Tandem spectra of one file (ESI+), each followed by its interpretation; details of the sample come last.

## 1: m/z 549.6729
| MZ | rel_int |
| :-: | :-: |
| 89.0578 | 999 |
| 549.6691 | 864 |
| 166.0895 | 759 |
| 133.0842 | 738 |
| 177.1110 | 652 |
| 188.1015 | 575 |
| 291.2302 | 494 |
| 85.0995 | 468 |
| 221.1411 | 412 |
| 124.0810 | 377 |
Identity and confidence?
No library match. No formula scored well. Retention 6.2 min.

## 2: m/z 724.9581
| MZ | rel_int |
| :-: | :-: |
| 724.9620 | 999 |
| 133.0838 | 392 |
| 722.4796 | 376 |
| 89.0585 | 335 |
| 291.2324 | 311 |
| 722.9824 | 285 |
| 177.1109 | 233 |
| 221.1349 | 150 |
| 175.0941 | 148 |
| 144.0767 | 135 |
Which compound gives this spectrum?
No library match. No formula scored well. By mass alone: 89.0585 C4H9O2+. Possible markers: 89.0585 (polyethylene glycol unit). Retention 6.2 min.

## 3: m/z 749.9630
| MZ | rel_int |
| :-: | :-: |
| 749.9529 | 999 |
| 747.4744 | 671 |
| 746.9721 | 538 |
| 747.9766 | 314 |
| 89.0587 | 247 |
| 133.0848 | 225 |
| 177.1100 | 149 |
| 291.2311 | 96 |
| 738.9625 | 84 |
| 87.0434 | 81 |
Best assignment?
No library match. No formula scored well. By mass alone: 89.0587 C4H9O2+, 87.0434 C4H7O2+. Possible markers: 89.0587 (polyethylene glycol unit). Retention 6.2 min.

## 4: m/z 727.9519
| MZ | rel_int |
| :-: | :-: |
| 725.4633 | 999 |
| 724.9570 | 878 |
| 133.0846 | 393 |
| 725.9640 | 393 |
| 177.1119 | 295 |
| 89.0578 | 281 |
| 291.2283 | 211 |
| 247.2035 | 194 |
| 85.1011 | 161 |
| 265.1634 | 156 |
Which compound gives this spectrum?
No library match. No formula scored well. By mass alone: 85.1011 C6H13+. Retention 6.2 min.

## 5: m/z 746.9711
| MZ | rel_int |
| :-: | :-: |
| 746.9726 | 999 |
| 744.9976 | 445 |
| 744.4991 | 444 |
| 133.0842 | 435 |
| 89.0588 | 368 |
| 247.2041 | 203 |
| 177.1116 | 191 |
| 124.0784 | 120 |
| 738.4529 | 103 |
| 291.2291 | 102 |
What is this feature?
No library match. No formula scored well. By mass alone: 89.0588 C4H9O2+. Possible markers: 89.0588 (polyethylene glycol unit). Retention 6.3 min.

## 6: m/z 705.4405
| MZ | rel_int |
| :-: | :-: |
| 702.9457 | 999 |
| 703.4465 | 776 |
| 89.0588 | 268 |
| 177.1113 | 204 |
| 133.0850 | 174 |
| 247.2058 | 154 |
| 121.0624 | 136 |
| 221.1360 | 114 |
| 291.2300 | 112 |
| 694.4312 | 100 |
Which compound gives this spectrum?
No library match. No formula scored well. By mass alone: 89.0588 C4H9O2+. Possible markers: 89.0588 (polyethylene glycol unit). Retention 6.3 min.

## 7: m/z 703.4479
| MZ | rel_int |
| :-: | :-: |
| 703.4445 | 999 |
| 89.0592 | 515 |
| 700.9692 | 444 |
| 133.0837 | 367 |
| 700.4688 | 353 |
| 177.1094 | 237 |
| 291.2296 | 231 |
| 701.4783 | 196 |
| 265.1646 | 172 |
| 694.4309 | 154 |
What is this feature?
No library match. No formula scored well. By mass alone: 89.0592 C4H9O2+. Possible markers: 89.0592 (polyethylene glycol unit). Retention 6.3 min.

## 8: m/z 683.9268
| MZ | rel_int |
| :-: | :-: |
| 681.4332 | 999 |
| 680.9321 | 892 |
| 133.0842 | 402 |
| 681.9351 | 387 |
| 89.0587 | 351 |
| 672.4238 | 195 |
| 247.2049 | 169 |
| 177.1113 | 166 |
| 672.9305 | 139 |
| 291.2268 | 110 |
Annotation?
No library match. No formula scored well. By mass alone: 89.0587 C4H9O2+. Possible markers: 89.0587 (polyethylene glycol unit). Retention 6.3 min.

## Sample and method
Organism or sample type: Homo sapiens
MS platform: maXis
Preparation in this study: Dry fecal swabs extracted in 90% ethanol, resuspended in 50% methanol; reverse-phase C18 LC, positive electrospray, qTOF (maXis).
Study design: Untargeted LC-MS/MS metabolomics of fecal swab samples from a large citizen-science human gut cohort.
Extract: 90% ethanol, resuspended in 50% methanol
Clinical group: unhealthy (not otherwise specified)
Material: feces
Dataset: AmericanGut3K dataset
MassIVE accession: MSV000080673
